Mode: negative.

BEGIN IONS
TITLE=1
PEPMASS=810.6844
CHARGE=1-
59.014 89 C2H3O2-
71.014 68 C3H3O2-
89.025 100 C3H5O3-
101.026 82 C4H5O3-
113.026 35 C5H5O3-
119.036 55 C4H7O4-
367.359 12 C24H47O2-
392.390 33 C26H50NO-
408.384 11 C26H50NO2-
648.631 83 C42H82NO3-
END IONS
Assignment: Likely formula C48H93NO8 ([M-H]-, ion C48H92NO8-). Confidence 0.86. RT 17.0 min. Energy setting: 27.5.

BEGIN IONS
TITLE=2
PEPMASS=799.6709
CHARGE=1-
78.959 32 O3P-
91.975 30
114.100 5
168.044 100 C4H11NO4P-
207.226 5
256.966 6
352.048 6
466.683 6
799.672 98 C46H92N2O6P- precursor
END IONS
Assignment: Likely formula C46H93N2O6P ([M-H]-, ion C46H92N2O6P-). Class: Sphingolipids. Confidence 0.83. RT 16.7 min. Energy setting: 27.5.

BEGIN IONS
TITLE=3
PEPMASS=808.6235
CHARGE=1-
91.972 13
91.978 21
213.825 7
259.242 7
300.994 9
303.233 100 C20H31O2-
421.031 7
517.671 9
522.391 19
763.629 8
END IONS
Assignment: Likely formula C47H88NO7P ([M-H]-, ion C47H87NO7P-). Class: Glycerophospholipids. Confidence 0.89. RT 16.8 min. Energy setting: 27.5.

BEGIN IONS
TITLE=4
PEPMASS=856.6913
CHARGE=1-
71.015 39 C3H3O2-
89.025 60 C3H5O3-
91.975 100
101.026 58 C4H5O3-
113.027 44
119.037 59
265.186 24 C19H23N-•
284.705 26
470.224 27
648.633 82 C42H82NO3-
END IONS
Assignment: Best ion formula, uncertain: C49H94NO10-. A better scan would help confirm this. Confidence 0.70. RT 16.7 min. Energy setting: 27.5.

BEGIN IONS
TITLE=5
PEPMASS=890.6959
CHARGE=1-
75.102 15
85.886 15
89.025 45 C3H5O3-
91.975 100
101.026 24 C4H5O3-
119.036 25 C4H7O4-
278.933 17
388.362 15 C26H46NO-
438.397 35 C27H52NO3-
724.950 18
END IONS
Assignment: Best ion formula, uncertain: C49H96NO12-. A better scan would help confirm this. Confidence 0.75. RT 16.0 min. Energy setting: 27.5.

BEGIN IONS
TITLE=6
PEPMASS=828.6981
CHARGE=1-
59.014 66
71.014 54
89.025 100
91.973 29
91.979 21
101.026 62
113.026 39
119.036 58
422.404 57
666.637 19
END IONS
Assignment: Low-mass fragments fit 113.026 C5H5O3-, 101.026 C4H5O3-, 89.025 C3H5O3-, 71.014 C3H3O2-, 59.014 C2H3O2-. RT 16.3 min. Energy setting: 27.5.

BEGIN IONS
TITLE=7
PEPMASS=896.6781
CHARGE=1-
91.977 42
135.099 11
263.777 10
303.233 100 C20H31O2-
313.191 10 C16H27NO5-•
353.144 10
455.296 12
501.230 11 C24H38O9P-
707.319 10
END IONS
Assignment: A weak lead: PC O-42:4, C50H94NO7P, [M+HCOO]-. A better scan would help confirm this. Confidence 0.67. RT 16.6 min. Energy setting: 27.5.

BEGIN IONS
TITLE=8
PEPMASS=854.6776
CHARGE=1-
71.014 34 C3H3O2-
89.025 69 C3H5O3-
91.972 54
91.978 42
101.025 34 C4H5O3-
113.026 30 C5H5O3-
119.036 39 C4H7O4-
345.183 23 C16H27NO7-•
646.613 100 C42H80NO3-
741.629 24 C44H85O8-
END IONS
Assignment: Best ion formula, uncertain: C49H92NO10-. A better scan would help confirm this. Confidence 0.70. RT 15.9 min. Energy setting: 27.5.

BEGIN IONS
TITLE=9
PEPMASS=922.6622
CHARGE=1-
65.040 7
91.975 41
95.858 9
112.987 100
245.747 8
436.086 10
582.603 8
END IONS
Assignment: Ion formula C50H91F3NO10-; adduct and structure open. Another ion of the same compound would help confirm this. RT 15.3 min. Energy setting: 27.5.

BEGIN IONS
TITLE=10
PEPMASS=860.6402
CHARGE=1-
91.973 7
168.043 4
281.217 4
281.249 100 C18H33O2-
283.264 16 C18H35O2-
309.280 51 C20H37O2-
311.295 32 C20H39O2-
508.338 3
536.369 3
800.646 9
END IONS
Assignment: Likely formula C46H90NO8P ([M+HCOO]-, ion C47H91NO10P-). Confidence 0.75. RT 15.3 min. Energy setting: 27.5.

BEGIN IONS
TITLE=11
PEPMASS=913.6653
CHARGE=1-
91.972 4
91.978 3
112.987 100 C2H2NaO4-
168.044 3
785.655 16
END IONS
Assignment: Best ion formula, uncertain: C48H95N2NaO10P-. Another ion of the same compound would help confirm this. Confidence 0.83. RT 16.0 min. Energy setting: 27.5.

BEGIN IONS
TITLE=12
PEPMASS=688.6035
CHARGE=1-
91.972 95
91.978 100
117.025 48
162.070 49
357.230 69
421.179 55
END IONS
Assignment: Ion formula C41H83ClNO4-; adduct and structure open. Another ion of the same compound would help confirm this. Much of the strong signal is not assigned to this ion. RT 16.7 min. Energy setting: 27.5.

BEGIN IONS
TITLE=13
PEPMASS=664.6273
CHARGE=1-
91.977 16
255.232 11
267.233 63 C17H31O2-
364.359 18 C24H46NO-
365.341 41
390.373 13 C26H48NO-
406.368 19 C26H48NO2-
408.385 100 C26H50NO2-
420.386 65 C27H50NO2-
664.626 38 C42H82NO4- precursor
END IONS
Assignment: A weak lead: Cer 42:1;O3, C42H83NO4, [M-H]-. Confidence 0.59. RT 15.8 min. Energy setting: 27.5.

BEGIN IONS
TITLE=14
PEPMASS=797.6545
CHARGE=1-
78.959 26 O3P-
91.975 24
168.044 100 C4H11NO4P-
299.310 5 C18H39N2O-
797.655 82 C46H90N2O6P- precursor
END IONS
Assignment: Probably SM 41:2;O2, C46H91N2O6P, as [M-H]-. Confidence 0.85. RT 15.2 min. Energy setting: 27.5.

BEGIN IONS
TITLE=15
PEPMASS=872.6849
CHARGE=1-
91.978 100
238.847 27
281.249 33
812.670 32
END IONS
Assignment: Best ion formula, uncertain: C49H94NO11-. A better scan would help confirm this. Much of the strong signal is not assigned to this ion. RT 16.6 min. Energy setting: 27.5.

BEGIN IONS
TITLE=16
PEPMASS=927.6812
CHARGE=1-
89.028 13
91.977 60
112.987 100 C2H2NaO4-
170.809 14
280.026 15
533.345 17
683.517 22
799.673 28
END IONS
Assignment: Best ion formula, uncertain: C49H97N2NaO10P-. Another ion of the same compound would help confirm this. Confidence 0.87. RT 16.6 min. Energy setting: 27.5.

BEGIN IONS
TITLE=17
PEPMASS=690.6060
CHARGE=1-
91.976 100
104.926 29
337.730 26
388.356 47
509.029 29
644.606 98 C42H78NO3- loss of CH2O2
END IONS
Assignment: Best ion formula, uncertain: C43H80NO5-. Confidence 0.51. RT 15.3 min. Energy setting: 27.5.

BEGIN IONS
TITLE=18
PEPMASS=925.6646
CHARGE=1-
91.977 11
112.987 100 C2H2NaO4-
168.045 4
289.154 3
684.887 3
797.654 19
END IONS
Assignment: Best ion formula, uncertain: C49H95N2NaO10P-. Another ion of the same compound would help confirm this. Confidence 0.62. RT 15.1 min. Energy setting: 27.5.

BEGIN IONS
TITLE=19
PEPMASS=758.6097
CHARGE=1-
91.973 7
110.038 2
227.961 2
281.249 100 C18H33O2-
305.890 2
476.351 5 C25H51NO5P-
494.360 5 C25H53NO6P-
498.957 3
758.603 3 C43H85NO7P- precursor
END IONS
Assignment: Likely formula C43H86NO7P ([M-H]-, ion C43H85NO7P-). Confidence 0.99. RT 16.7 min. Energy setting: 27.5.

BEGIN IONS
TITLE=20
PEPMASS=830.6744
59.014 67 C2H3O2-
71.014 56 C3H3O2-
89.025 79 C3H5O3-
91.975 59
101.026 65 C4H5O3-
113.026 21 C5H5O3-
119.036 52 C4H7O4-
279.232 81 C18H31O2-
283.264 25 C18H35O2-
424.380 100 C26H50NO3-
END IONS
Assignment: Probably HexCer 41:0;O4, C47H93NO10, as [M-H]-. Confidence 0.73. RT 15.2 min. Energy setting: 27.5.

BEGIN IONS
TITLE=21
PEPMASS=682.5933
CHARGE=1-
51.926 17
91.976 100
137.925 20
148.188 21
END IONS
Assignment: Reads as inorganic or metal-containing ion. Confidence 0.65. RT 16.6 min. Energy setting: 27.5.

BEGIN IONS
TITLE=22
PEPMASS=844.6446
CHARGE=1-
60.002 2
91.975 12
279.233 100 C18H31O2-
305.292 3
522.395 8 C27H57NO6P-
784.628 10 C45H87NO7P- loss of C2H4O2
END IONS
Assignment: Probably PC O-38:2, C46H90NO7P, as [M+HCOO]-. Confidence 0.71. RT 15.2 min. Energy setting: 27.5.

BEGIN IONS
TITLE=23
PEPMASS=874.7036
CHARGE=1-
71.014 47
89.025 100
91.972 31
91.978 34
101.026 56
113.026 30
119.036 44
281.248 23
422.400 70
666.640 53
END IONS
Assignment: Low-mass fragments fit 101.026 C4H5O3-, 89.025 C3H5O3-, 71.014 C3H3O2-. RT 16.3 min. Energy setting: 27.5.

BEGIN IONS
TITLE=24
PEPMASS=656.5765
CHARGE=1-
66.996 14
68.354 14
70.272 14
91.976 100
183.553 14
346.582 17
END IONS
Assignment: Ion formula C40H79ClNO3-; adduct and structure open. Another ion of the same compound would help confirm this. Much of the strong signal is not assigned to this ion. RT 16.7 min. Energy setting: 27.5.

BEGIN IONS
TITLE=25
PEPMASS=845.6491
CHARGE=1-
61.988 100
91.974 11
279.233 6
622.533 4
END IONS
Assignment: Best ion formula, uncertain: C47H91NO9P-. The selected precursor is its M+1 isotope peak. Confidence 0.78. RT 15.5 min. Energy setting: 27.5.

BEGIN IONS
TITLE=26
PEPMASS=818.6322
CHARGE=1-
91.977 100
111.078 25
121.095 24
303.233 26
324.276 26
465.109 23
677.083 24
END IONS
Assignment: Ion formula C46H89ClNO8-; adduct and structure open. Another ion of the same compound would help confirm this. Much of the strong signal is not assigned to this ion. RT 15.4 min. Energy setting: 27.5.

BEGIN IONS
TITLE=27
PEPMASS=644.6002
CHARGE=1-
91.975 100
237.222 38
347.331 23
365.343 21 C24H45O2-
388.359 78 C26H46NO-
390.376 93 C26H48NO-
406.370 22 C26H48NO2-
612.573 24 C41H74NO2- loss of CH4O
614.591 32 C41H76NO2- loss of CH2O
644.600 77 C42H78NO3- precursor
END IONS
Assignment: Ion formula C42H78NO3-; adduct and structure open. Confidence 1.00. RT 15.3 min. Energy setting: 27.5.

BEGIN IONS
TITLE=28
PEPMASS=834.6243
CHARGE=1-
91.977 4
168.045 7 C4H11NO4P-
255.234 3
283.232 3
283.264 100 C18H35O2-
311.296 3
774.647 21
END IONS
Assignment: Probably PC 36:0, C44H88NO8P, as [M+HCOO]-. Confidence 0.74. RT 15.2 min. Energy setting: 27.5.

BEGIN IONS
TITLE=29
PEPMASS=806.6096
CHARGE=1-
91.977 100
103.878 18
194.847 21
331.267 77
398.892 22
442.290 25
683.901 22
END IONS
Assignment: Best ion formula, uncertain: C47H85NO7P-. A better scan would help confirm this. Much of the strong signal is not assigned to this ion. RT 16.1 min. Energy setting: 27.5.

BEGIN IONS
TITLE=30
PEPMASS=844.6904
59.014 57 C2H3O2-
71.014 50 C3H3O2-
89.025 60 C3H5O3-
91.973 27
101.025 47 C4H5O3-
113.026 18 C5H5O3-
119.036 47 C4H7O4-
337.348 18 C23H45O-
383.353 18 C24H47O3-
438.395 100 C27H52NO3-
END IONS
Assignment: Likely formula C48H95NO10 ([M-H]-, ion C48H94NO10-). Confidence 0.81. RT 16.0 min. Energy setting: 27.5.

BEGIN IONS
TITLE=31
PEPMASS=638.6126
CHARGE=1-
255.233 21 C16H31O2-
267.233 73 C17H31O2-
338.343 28 C22H44NO-
339.327 51 C22H43O2-
364.358 15 C24H46NO-
380.354 25 C24H46NO2-
382.369 100 C24H48NO2-
394.369 72 C25H48NO2-
602.590 16 C40H76NO2- loss of 2 H2O
638.609 40 C40H80NO4- precursor
END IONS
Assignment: A weak lead: Cer 40:0;O3, C40H81NO4, [M-H]-. Another ion of the same compound would help confirm this. Confidence 0.63. RT 15.9 min. Energy setting: 27.5.

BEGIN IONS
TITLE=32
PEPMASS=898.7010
85.026 6
87.870 6
89.025 100 C3H5O3-
91.975 33
136.861 6
328.871 6
618.535 8 C35H72NO7-
764.140 7
849.085 8
END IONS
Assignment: A weak lead: HexCer 43:2;O3, C49H93NO9, [M+CH3COO]-. Confidence 0.59. RT 15.3 min. Energy setting: 27.5.

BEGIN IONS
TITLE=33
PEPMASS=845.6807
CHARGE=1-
78.959 8 O3P-
91.976 21
109.919 5
168.044 40 C4H11NO4P-
372.427 5
785.656 100 C45H90N2O6P- loss of C2H4O2
END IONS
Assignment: Likely formula C46H93N2O6P ([M+HCOO]-, ion C47H94N2O8P-). Confidence 0.89. RT 15.8 min. Energy setting: 27.5.

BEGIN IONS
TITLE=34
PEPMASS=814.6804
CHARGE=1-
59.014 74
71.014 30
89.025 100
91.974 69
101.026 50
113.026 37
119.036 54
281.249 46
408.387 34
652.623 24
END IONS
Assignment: Low-mass fragments fit 101.026 C4H5O3-, 89.025 C3H5O3-, 71.014 C3H3O2-, 59.014 C2H3O2-. RT 15.5 min. Energy setting: 27.5.

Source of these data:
MS platform: Thermo Q Exactive Orbitrap
Study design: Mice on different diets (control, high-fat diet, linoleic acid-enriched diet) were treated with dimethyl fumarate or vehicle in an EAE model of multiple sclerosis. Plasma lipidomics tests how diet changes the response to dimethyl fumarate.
Run type: pooled QC
Sample: material: Blood (plasma); chromatography: Reversed phase; Thermo Acclaim C30 (150 x 2.1mm,3um)
Dataset: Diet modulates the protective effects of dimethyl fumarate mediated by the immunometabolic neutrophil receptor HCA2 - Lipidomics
